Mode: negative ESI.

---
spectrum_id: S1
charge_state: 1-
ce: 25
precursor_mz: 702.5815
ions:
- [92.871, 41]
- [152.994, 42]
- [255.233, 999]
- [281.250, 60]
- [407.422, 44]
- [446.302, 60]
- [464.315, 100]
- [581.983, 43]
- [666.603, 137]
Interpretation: Mass differences fit HCl to 666.603. Ranked ion formulas (unconfirmed): C41H81ClNO5- 0.39. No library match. Retention time: 11.4 min.

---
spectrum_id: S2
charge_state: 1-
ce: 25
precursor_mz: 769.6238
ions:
- [78.957, 69]
- [98.003, 34]
- [100.924, 34]
- [140.011, 308, "C2H7NO4P-"]
- [143.069, 36]
- [450.788, 45]
- [769.622, 999, "precursor"]
Interpretation: Likely the lipid PE-Cer 42:2;O2 (C44H87N2O6P, [M-H]-). Estimated probability 0.76. Retention time: 11.8 min.

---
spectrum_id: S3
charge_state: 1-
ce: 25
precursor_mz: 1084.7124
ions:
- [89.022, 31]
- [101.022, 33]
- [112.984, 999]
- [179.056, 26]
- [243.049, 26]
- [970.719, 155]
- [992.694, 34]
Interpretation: Ion formula C56H103NNaO17-; adduct and structure open. This ion alone may not settle the call. Retention time: 11.5 min.

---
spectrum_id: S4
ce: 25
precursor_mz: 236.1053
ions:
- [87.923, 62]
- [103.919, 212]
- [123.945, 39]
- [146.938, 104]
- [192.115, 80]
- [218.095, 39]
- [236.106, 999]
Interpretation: Likely inorganic or metal-containing ion. Estimated probability 0.80. The spectrum may be mixed. Retention time: 11.6 min.

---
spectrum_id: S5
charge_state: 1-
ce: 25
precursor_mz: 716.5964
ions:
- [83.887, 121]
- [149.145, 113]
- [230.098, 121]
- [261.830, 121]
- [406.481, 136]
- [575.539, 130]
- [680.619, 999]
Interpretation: Mass differences fit HCl to 680.619. Ranked ion formulas (unconfirmed): C42H83ClNO5- 0.48. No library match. Retention time: 11.8 min.

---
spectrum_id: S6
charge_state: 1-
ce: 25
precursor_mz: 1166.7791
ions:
- [89.022, 597]
- [93.005, 163]
- [101.023, 377]
- [113.022, 198]
- [119.034, 239]
- [143.034, 363, "C6H7O4-"]
- [161.045, 644, "C6H9O5-"]
- [174.956, 243]
- [179.056, 537, "C6H11O6-"]
- [221.067, 182, "C8H13O7-"]
- [634.600, 264]
- [667.638, 205, "C46H83O2-"]
- [798.346, 258]
- [1120.771, 999, "C59H110NO18- (loss of CH2O2)"]
- [1150.388, 228]
Interpretation: Tentative composition C60H112NO20-. A better scan would help confirm this. Estimated probability 0.74. Retention time: 11.8 min.

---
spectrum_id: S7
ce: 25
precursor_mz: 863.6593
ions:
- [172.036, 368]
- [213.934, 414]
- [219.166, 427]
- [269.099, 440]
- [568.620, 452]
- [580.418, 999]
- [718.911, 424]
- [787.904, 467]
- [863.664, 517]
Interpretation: Tentative composition C47H93NO10P-. The selected precursor is its M+1 isotope peak. Retention time: 11.4 min.

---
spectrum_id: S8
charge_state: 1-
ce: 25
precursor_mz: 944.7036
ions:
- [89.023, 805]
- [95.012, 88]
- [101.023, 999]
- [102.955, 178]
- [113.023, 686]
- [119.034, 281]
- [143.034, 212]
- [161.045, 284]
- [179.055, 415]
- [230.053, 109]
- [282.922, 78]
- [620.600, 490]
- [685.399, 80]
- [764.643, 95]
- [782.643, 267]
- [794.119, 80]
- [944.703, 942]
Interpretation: Ion formula C52H98NO13-; adduct and structure open. Retention time: 11.6 min.

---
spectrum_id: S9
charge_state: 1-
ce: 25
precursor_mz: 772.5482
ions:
- [255.233, 999, "C16H31O2-"]
- [281.248, 86, "C18H33O2-"]
- [381.028, 46]
- [441.455, 39]
- [466.332, 83]
- [580.400, 96]
- [704.563, 486]
Interpretation: Tentative composition C40H80NNaO9P-. This ion alone may not settle the call. Estimated probability 0.50. Retention time: 11.6 min.

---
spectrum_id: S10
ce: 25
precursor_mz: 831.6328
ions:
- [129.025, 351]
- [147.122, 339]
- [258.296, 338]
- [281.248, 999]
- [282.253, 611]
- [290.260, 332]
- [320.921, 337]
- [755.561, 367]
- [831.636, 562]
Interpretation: Tentative composition C46H89NO9P-. The selected precursor is its M+1 isotope peak. Retention time: 11.4 min.

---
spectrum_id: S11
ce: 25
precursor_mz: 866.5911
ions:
- [78.957, 46]
- [94.015, 46, "CH4NO4-"]
- [112.984, 95]
- [152.995, 181]
- [205.983, 64, "C3H6NNaO6P-"]
- [281.249, 999, "C18H33O2-"]
- [309.280, 135, "C20H37O2-"]
- [339.327, 150, "C22H43O2-"]
- [466.331, 84]
- [475.321, 119, "C32H43O3-"]
- [497.382, 56, "C27H54NaO6-"]
- [580.489, 133]
- [602.346, 182, "C30H53NO9P-"]
- [730.577, 714, "C41H81NO7P-"]
- [798.562, 92, "C42H82NNaO9P- (loss of C4H4O)"]
- [866.588, 424, "precursor"]
Interpretation: Likely the lipid PS 40:1 (C46H88NO10P, [M+Na-2H]-). This ion alone may not settle the call. Estimated probability 0.83. The spectrum may be mixed. Retention time: 11.7 min.

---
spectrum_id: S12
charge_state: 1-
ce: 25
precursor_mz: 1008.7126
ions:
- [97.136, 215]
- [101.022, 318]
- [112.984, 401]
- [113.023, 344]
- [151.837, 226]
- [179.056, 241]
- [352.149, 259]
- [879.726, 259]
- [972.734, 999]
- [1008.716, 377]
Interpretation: Tentative composition C54H103ClNO13-. A better scan would help confirm this. Retention time: 11.9 min.

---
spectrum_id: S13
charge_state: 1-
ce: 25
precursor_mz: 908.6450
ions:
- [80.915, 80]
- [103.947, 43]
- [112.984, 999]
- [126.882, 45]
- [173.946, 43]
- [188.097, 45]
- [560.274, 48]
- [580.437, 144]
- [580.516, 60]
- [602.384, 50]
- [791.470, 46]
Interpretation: Tentative composition C49H91NNaO12-. This ion alone may not settle the call. Retention time: 11.4 min.

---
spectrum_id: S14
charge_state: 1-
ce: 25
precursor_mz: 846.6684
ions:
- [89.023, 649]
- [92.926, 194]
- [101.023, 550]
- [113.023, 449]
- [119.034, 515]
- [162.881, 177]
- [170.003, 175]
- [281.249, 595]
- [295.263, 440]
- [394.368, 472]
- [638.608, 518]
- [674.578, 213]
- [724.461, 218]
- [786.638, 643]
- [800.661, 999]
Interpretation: Ion formula C47H92NO11-; adduct and structure open. Retention time: 11.5 min.

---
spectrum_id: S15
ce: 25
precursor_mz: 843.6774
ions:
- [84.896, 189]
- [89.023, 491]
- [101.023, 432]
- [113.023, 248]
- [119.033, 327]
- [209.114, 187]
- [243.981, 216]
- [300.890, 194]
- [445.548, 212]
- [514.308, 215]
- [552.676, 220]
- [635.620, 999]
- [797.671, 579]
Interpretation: Tentative composition C48H92NO10-. The selected precursor is its M+1 isotope peak. Retention time: 11.8 min.

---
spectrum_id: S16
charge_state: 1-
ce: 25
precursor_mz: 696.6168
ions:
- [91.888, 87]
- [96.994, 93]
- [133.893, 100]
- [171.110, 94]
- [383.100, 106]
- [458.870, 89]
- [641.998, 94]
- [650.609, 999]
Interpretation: Likely inorganic or metal-containing ion. Estimated probability 0.65. Retention time: 11.9 min.

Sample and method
Instrument: Thermo Q Exactive Orbitrap
Preparation in this study: Cell pellets extracted with methanol-chloroform, organic phase dried and reconstituted in 50% isopropanol/acetonitrile; reversed-phase C18 UPLC (CSH), Q Exactive Orbitrap, DDA, positive and negative modes.
Run type: pooled QC
Method: negative ion mode
Run details: chromatography: Reversed phase; ACQUITY UPLC CSH C18 (150 x 2.1mm,1.7um); sample source: Renal cancer cells (RCC4) Factor Value[Ion
Title: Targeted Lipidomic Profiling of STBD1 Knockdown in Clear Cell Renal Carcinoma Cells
